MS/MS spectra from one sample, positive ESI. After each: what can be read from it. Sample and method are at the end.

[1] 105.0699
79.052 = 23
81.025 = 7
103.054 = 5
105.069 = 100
Composition C8H9+; not identified further. This scan alone may not settle the call. Retention 703 s.

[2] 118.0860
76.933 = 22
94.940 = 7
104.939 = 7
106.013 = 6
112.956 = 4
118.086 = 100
Ion formula probably C5H12NO2+. Retention 701 s.

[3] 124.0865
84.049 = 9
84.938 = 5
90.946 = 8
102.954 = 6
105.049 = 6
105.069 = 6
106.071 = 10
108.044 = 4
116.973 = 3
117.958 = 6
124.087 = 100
Ion formula probably C6H10N3+. This scan alone may not settle the call. Retention 703 s.

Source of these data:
Species named by the depositors: Escherichia coli
Mass spectrometer: maXis 4G
Preparation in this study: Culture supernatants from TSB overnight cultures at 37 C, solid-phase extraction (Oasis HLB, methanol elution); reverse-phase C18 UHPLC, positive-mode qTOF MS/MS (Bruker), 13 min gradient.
Medium: tryptic soy broth
Extract: solid-phase extraction, methanol eluate
Material: culture supernatant
Title: AMG Bloom Attack
